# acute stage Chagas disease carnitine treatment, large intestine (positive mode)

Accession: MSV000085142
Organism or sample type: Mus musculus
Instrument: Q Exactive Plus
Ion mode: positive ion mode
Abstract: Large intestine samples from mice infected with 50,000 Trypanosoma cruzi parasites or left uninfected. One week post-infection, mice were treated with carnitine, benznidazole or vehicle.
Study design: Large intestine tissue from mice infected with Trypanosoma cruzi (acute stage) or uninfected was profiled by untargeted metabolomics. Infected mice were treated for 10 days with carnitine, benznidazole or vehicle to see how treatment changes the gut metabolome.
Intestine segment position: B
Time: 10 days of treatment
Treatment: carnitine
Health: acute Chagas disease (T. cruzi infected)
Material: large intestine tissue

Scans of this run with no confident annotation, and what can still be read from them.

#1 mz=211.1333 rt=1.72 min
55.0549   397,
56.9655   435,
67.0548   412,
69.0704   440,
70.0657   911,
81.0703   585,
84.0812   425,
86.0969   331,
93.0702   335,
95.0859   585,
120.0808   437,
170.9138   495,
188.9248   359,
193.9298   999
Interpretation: Small ions: 95.0859 C7H11+, 93.0702 C7H9+, 86.0969 C5H12N+, 81.0703 C6H9+, 69.0704 C5H9+, 67.0548 C5H7+, 55.0549 C4H7+. Possible markers: 86.0969 (leucine or isoleucine immonium).

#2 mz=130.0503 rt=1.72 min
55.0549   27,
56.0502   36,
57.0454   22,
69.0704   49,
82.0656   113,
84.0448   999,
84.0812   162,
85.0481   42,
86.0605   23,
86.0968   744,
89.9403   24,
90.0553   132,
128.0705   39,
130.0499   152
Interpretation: [M+H]+ of C5H7NO3; probably Pyroglutamic acid, O=C1CCC(C(=O)O)N1 or a near isomer. Class: Carboxylic acids and derivatives.
Ranked candidates for C5H7NO3 [M+H]+: Pyroglutamic acid, O=C1CCC(C(=O)O)N1, p=0.39; 4-hydroxy-2,3-dihydro-1H-pyrrole-2-carboxylic acid, O=C(O)C1CC(O)=CN1, p=0.03; something else, p=0.58
Annotated peaks: 130.0499 C5H8NO3+ (precursor); 84.0448 C4H6NO+ loss of CH2O2

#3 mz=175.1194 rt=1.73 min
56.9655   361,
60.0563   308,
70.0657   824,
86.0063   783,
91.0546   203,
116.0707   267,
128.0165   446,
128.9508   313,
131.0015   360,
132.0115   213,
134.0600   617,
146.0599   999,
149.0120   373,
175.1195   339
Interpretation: Ion formula probably C6H15N4O2+. Much of the strong signal is not assigned to this ion.

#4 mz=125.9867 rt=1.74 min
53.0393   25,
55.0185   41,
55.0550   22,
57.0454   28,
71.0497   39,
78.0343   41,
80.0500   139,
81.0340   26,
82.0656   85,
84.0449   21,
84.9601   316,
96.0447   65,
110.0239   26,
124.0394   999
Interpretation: No confident match or formula.

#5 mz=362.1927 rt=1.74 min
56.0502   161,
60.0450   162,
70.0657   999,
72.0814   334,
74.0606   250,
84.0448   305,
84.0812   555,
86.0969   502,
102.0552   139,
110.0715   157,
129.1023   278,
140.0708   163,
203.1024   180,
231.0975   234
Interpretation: Ion formula probably C15H28N3O7+.
Annotated peaks: 231.0975 C9H15N2O5+; 203.1024 C8H15N2O4+; 140.0708 C7H10NO2+; 129.1023 C6H13N2O+; 110.0715 C5H8N3+; 102.0552 C4H8NO2+; 86.0969 C5H12N+; 84.0812 C5H10N+; 84.0448 C4H6NO+; 74.0606 C3H8NO+; 72.0814 C4H10N+; 70.0657 C4H8N+; 60.0450 C2H6NO+; 56.0502 C3H6N+

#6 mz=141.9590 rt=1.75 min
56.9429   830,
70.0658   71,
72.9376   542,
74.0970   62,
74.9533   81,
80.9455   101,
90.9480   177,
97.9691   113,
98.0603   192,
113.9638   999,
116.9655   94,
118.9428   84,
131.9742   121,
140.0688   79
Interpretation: Likely iron adduct ion: FeC3H4NO2+.

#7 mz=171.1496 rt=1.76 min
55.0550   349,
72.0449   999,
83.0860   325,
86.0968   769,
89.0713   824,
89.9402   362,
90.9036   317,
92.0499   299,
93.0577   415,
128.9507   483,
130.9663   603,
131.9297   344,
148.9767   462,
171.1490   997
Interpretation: Ion formula probably C9H19N2O+.
Annotated peaks: 171.1490 C9H19N2O+ (precursor); 93.0577 C6H7N+•; 92.0499 C6H6N+ loss of C3H13NO; 89.0713 C3H9N2O+ loss of C6H10; 86.0968 C5H12N+ loss of C4H7NO; 83.0860 C6H11+ loss of C3H8N2O; 72.0449 C3H6NO+ loss of C6H13N; 55.0550 C4H7+

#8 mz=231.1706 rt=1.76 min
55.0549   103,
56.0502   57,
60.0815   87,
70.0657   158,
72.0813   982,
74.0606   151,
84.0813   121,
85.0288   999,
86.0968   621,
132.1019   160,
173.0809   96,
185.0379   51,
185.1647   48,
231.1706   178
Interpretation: Tentatively ValylIsoleucine, CCC(C)C(NC(=O)C(N)C(C)C)C(=O)O or a related isomer (C11H22N2O3, [M+H]+). Class: Carboxylic acids and derivatives.
Annotated peaks: 231.1706 C11H23N2O3+ (precursor); 185.1647 C10H21N2O+ loss of CH2O2; 132.1019 C6H14NO2+ loss of C5H9NO; 86.0968 C5H12N+; 85.0288 C4H5O2+; 84.0813 C5H10N+; 74.0606 C3H8NO+; 72.0813 C4H10N+; 70.0657 C4H8N+; 60.0815 C3H10N+; 56.0502 C3H6N+; 55.0549 C4H7+

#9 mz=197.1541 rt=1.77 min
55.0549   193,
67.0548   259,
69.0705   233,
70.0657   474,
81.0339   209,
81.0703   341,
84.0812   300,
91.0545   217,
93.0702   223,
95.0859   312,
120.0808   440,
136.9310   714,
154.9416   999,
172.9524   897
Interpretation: Small ions: 95.0859 C7H11+, 93.0702 C7H9+, 81.0703 C6H9+, 81.0339 C5H5O+, 69.0705 C5H9+, 67.0548 C5H7+, 55.0549 C4H7+.

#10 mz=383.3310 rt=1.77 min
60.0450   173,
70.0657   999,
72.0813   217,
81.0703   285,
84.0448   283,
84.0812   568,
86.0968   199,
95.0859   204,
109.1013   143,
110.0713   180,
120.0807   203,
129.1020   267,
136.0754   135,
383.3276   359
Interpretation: Small ions: 120.0807 C8H10N+, 110.0713 C5H8N3+, 109.1013 C8H13+, 95.0859 C7H11+, 86.0968 C5H12N+, 84.0812 C5H10N+, 84.0448 C4H6NO+, 81.0703 C6H9+, 72.0813 C4H10N+, 70.0657 C4H8N+, 60.0450 C2H6NO+. Possible markers: 120.0807 (phenylalanine immonium), 110.0713 (histidine immonium), 84.0812 (lysine or pipecolate immonium).

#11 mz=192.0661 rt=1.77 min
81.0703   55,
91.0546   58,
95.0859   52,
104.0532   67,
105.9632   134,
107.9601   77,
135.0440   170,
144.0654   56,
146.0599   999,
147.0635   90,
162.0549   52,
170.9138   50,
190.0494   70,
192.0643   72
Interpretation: Tentatively 5-hydroxyindole-3-acetic acid, O=C(O)Cc1c[nH]c2ccc(O)cc12 (C10H9NO3, [M+H]+).
Ranked candidates for C10H9NO3 [M+H]+: 5-hydroxyindole-3-acetic acid, O=C(O)Cc1c[nH]c2ccc(O)cc12, p=0.52; something else, p=0.48
Annotated peaks: 192.0643 C10H10NO3+ (precursor); 162.0549 C9H8NO2+ loss of CH2O; 146.0599 C9H8NO+ loss of CH2O2; 135.0440 C8H7O2+ loss of C2H3NO; 91.0546 C7H7+

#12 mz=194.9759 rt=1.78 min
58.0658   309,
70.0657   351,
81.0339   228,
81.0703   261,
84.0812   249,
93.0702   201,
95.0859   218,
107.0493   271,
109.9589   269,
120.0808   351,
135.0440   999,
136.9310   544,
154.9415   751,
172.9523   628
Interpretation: Reads as inorganic or metal-containing ion. This scan alone may not settle the call.

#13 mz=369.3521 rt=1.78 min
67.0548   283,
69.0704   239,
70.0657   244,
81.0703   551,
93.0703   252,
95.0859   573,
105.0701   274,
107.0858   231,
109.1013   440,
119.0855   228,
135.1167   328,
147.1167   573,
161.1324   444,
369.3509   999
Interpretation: Small ions: 161.1324 C12H17+, 147.1167 C11H15+, 135.1167 C10H15+, 119.0855 C9H11+, 109.1013 C8H13+, 107.0858 C8H11+, 105.0701 C8H9+, 95.0859 C7H11+, 93.0703 C7H9+, 81.0703 C6H9+, 70.0657 C4H8N+, 69.0704 C5H9+, 67.0548 C5H7+. Possible markers: 70.0657 (proline immonium).

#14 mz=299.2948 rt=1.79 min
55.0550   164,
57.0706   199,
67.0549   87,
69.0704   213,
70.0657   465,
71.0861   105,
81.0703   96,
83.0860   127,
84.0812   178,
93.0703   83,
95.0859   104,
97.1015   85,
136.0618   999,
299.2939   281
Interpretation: Small ions: 97.1015 C7H13+, 95.0859 C7H11+, 93.0703 C7H9+, 84.0812 C5H10N+, 83.0860 C6H11+, 81.0703 C6H9+, 71.0861 C5H11+, 70.0657 C4H8N+, 69.0704 C5H9+, 67.0549 C5H7+, 57.0706 C4H9+, 55.0550 C4H7+. Possible markers: 84.0812 (lysine or pipecolate immonium), 70.0657 (proline immonium).

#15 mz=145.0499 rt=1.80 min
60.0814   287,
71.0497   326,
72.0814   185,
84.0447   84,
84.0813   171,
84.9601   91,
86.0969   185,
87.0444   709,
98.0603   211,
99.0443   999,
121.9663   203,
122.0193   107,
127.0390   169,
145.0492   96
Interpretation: Mass differences fit H2O to 127.0390, CH2O2 to 99.0443, C2H2O3 to 71.0497. Small ions: 99.0443 C5H7O2+, 87.0444 C4H7O2+, 84.0447 C4H6NO+, 71.0497 C4H7O+.

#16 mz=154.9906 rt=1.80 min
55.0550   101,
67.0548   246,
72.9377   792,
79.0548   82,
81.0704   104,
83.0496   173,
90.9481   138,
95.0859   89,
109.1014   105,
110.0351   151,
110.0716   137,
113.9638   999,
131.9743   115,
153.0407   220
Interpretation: Likely iron adduct ion: FeC4H7N2O+.

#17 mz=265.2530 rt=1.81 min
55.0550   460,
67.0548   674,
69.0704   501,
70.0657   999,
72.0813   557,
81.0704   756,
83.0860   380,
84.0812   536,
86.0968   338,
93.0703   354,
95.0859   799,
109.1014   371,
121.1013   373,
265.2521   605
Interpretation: Small ions: 121.1013 C9H13+, 109.1014 C8H13+, 95.0859 C7H11+, 93.0703 C7H9+, 83.0860 C6H11+, 81.0704 C6H9+, 69.0704 C5H9+, 67.0548 C5H7+, 55.0550 C4H7+.

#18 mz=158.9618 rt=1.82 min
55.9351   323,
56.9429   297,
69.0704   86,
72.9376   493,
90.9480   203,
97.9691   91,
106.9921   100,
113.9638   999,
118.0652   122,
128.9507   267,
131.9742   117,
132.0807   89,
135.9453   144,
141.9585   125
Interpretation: Reads as inorganic or metal-containing ion.

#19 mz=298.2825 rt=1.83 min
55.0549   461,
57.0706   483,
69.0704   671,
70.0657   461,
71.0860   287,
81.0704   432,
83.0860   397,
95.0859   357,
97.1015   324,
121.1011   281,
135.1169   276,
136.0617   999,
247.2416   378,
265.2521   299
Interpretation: Small ions: 97.1015 C7H13+, 95.0859 C7H11+, 83.0860 C6H11+, 81.0704 C6H9+, 71.0860 C5H11+, 70.0657 C4H8N+, 69.0704 C5H9+, 57.0706 C4H9+, 55.0549 C4H7+. Possible markers: 70.0657 (proline immonium).

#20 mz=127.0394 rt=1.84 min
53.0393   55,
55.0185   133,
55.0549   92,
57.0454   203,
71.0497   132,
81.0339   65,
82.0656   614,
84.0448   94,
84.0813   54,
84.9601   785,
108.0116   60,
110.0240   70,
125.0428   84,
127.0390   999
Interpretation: Ion formula probably C6H7O3+. This scan alone may not settle the call. Much of the strong signal is not assigned to this ion.

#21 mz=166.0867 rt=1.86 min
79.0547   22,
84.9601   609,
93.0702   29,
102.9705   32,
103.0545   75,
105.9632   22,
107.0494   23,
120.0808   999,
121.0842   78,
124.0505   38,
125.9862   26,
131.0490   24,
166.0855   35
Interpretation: Tentatively Phenylalanine, NC(Cc1ccccc1)C(=O)O (C9H11NO2, [M+H]+).
Ranked candidates for C9H11NO2 [M+H]+: Phenylalanine, NC(Cc1ccccc1)C(=O)O, p=0.56; something else, p=0.44
Annotated peaks: 166.0855 C9H12NO2+ (precursor); 120.0808 C8H10N+ loss of CH2O2; 103.0545 C8H7+ loss of CH5NO2

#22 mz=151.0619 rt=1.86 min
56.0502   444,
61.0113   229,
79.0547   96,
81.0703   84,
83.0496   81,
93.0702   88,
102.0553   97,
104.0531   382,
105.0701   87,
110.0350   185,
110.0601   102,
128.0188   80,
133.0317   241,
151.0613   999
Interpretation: Ion formula C6H7N4O+; adduct and structure open.

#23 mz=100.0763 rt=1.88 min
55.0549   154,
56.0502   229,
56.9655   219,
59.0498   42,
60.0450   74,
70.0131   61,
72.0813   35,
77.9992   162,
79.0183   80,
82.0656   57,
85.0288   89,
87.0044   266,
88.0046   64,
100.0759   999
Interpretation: Likely formula C5H9NO ([M+H]+, ion C5H10NO+).

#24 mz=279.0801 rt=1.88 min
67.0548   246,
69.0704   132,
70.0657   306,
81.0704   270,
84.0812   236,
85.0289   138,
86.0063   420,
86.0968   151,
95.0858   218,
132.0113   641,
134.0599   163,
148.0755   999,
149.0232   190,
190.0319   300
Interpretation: Tentatively O=C(O)C1CSC(Cc2c[nH]c3ccc(O)cc23)N1 (C13H14N2O3S, [M+H]+). Class: Carboxylic acids and derivatives.
Ranked candidates for C13H14N2O3S [M+H]+: O=C(O)C1CSC(Cc2c[nH]c3ccc(O)cc23)N1, p=0.70; something else, p=0.30
Annotated peaks: 190.0319 C10H8NOS+ loss of C3H7NO2; 149.0232 C8H5O3+; 148.0755 C9H10NO+; 134.0599 C8H8NO+; 132.0113 C4H6NO2S+; 95.0858 C7H11+; 86.0063 C3H4NS+; 85.0289 C4H5O2+; 84.0812 C5H10N+; 81.0704 C6H9+; 70.0657 C4H8N+; 69.0704 C5H9+; 67.0548 C5H7+

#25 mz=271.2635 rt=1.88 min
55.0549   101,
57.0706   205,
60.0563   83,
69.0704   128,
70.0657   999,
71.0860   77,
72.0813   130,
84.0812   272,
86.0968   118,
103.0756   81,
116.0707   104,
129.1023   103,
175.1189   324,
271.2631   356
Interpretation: Small ions: 103.0756 C5H11O2+, 71.0860 C5H11+, 70.0657 C4H8N+, 69.0704 C5H9+, 57.0706 C4H9+, 55.0549 C4H7+. Possible markers: 70.0657 (proline immonium).

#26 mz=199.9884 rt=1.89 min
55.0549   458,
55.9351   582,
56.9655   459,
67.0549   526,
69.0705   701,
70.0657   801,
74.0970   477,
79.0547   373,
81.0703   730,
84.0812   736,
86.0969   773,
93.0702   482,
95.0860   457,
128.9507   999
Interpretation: Likely iron adduct ion: FeC5H8N2O3+. This scan alone may not settle the call.

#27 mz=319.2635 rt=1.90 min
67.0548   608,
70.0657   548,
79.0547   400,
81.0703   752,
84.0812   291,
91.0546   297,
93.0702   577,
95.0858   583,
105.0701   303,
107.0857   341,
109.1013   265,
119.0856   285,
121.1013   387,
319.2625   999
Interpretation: Small ions: 121.1013 C9H13+, 119.0856 C9H11+, 109.1013 C8H13+, 107.0857 C8H11+, 105.0701 C8H9+, 95.0858 C7H11+, 93.0702 C7H9+, 91.0546 C7H7+, 84.0812 C5H10N+, 81.0703 C6H9+, 79.0547 C6H7+, 70.0657 C4H8N+, 67.0548 C5H7+. Possible markers: 91.0546 (benzyl or tropylium), 84.0812 (lysine or pipecolate immonium), 70.0657 (proline immonium).

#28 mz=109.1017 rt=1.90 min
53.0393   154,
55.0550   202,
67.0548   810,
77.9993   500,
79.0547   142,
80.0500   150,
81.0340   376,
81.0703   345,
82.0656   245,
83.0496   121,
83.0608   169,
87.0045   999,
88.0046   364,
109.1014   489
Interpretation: Ion formula C8H13+; adduct and structure open. Possibly formed in the source.

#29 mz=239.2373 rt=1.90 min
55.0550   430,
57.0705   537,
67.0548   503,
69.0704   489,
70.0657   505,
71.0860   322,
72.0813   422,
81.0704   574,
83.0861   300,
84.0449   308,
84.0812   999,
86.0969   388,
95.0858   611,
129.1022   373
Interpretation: Small ions: 95.0858 C7H11+, 83.0861 C6H11+, 81.0704 C6H9+, 71.0860 C5H11+, 69.0704 C5H9+, 67.0548 C5H7+, 57.0705 C4H9+, 55.0550 C4H7+.
